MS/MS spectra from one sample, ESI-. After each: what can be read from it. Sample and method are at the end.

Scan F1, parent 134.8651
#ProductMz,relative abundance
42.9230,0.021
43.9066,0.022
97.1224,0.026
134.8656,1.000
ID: Likely inorganic or metal-containing ion. This scan alone may not settle the call. Confidence 0.77. Observed at 246 s. CE 77.

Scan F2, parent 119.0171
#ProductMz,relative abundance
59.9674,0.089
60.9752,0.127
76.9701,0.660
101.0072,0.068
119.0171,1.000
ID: Best ion formula, uncertain: C4H7O2S-. Likely class: Sulfonyls. Confidence 0.51. Observed at 247 s. CE 77.
Fragment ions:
60.9752 CHOS-
76.9701 CHO2S-
101.0072 C4H5OS-
119.0171 C4H7O2S- precursor

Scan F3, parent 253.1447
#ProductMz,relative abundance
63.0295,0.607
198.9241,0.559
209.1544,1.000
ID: Composition C14H21O4-; not identified further. This scan alone may not settle the call. The spectrum may be mixed. Observed at 255 s. CE 77.

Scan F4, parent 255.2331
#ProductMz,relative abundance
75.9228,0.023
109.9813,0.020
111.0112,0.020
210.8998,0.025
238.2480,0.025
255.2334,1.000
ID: Composition C16H31O2-; not identified further. This scan alone may not settle the call. Observed at 255 s. CE 77.

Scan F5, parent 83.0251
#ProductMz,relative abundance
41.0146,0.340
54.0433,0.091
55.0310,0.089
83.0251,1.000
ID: Best ion formula, uncertain: C3H3N2O-. This scan alone may not settle the call. Confidence 0.80. Observed at 250 s. CE 77.
Fragment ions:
55.0310 C2H3N2-
83.0251 C3H3N2O- precursor

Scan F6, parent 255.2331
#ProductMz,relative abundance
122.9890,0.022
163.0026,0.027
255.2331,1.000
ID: Composition C16H31O2-; not identified further. This scan alone may not settle the call. Observed at 248 s. CE 77.

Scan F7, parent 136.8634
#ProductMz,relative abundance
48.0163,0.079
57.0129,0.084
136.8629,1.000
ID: Likely inorganic or metal-containing ion. This scan alone may not settle the call. Confidence 0.77. The spectrum may be mixed. Observed at 245 s. CE 77.

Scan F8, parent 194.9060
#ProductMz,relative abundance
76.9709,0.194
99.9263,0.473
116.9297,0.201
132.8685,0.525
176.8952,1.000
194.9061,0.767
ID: Likely inorganic or metal-containing ion. Confidence 0.80. Observed at 250 s. CE 77.

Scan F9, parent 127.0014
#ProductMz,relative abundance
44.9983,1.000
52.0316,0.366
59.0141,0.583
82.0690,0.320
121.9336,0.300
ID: Likely salt cluster ion: C3H4O4Na-. This scan alone may not settle the call. Confidence 0.95. Observed at 256 s. CE 77.

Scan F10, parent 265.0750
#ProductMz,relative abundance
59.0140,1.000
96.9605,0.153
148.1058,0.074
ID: Likely formula C10H18O6S ([M-H]-, ion C10H17O6S-). Confidence 0.73. Observed at 248 s. CE 77.
Fragment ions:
59.0140 C2H3O2-
96.9605 HO4S-

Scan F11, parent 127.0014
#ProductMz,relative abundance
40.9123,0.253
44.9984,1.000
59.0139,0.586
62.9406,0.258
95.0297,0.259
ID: Likely salt cluster ion: C3H4O4Na-. This scan alone may not settle the call. Confidence 0.95. Observed at 245 s. CE 77.

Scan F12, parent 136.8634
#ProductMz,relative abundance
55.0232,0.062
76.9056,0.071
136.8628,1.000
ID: Likely inorganic or metal-containing ion. This scan alone may not settle the call. Confidence 0.78. The spectrum may be mixed. Observed at 256 s. CE 77.

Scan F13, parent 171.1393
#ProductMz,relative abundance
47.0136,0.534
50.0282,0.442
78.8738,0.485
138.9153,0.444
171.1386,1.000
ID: Composition C10H19O2-; not identified further. This scan alone may not settle the call. The spectrum may be mixed. Observed at 252 s. CE 77.

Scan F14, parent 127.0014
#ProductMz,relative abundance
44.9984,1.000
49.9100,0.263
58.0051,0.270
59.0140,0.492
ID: Likely salt cluster ion: C3H4O4Na-. This scan alone may not settle the call. Confidence 0.95. Observed at 248 s. CE 77.

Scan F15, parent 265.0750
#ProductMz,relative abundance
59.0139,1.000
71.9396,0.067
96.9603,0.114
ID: Likely formula C10H18O6S ([M-H]-, ion C10H17O6S-). Confidence 0.83. Observed at 255 s. CE 77.
Fragment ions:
59.0139 C2H3O2-
96.9603 HO4S-

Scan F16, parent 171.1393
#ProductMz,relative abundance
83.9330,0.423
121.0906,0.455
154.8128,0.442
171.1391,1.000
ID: Best ion formula, uncertain: C10H19O2-. This scan alone may not settle the call. Much of the strong signal is not assigned to this ion. The spectrum may be mixed. Observed at 256 s. CE 77.

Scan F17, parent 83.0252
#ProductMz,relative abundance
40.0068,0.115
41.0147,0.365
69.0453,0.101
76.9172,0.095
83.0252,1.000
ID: Best ion formula, uncertain: C3H3N2O-. Confidence 0.68. Observed at 246 s. CE 77.

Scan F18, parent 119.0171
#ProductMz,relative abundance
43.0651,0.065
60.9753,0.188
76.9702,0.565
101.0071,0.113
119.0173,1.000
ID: Best ion formula, uncertain: C4H7O2S-. Likely class: Sulfonyls. Confidence 0.51. Observed at 250 s. CE 77.
Fragment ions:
60.9753 CHOS-
76.9702 CHO2S-
101.0071 C4H5OS-
119.0173 C4H7O2S- precursor

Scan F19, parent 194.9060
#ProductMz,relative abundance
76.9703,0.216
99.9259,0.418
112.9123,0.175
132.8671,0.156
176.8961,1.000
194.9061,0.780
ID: Likely inorganic or metal-containing ion. Confidence 0.80. Observed at 247 s. CE 77.

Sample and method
Instrument: Thermo Orbitrap Exploris 240
Run type: blank
This injection: material: Bacterial cells
Data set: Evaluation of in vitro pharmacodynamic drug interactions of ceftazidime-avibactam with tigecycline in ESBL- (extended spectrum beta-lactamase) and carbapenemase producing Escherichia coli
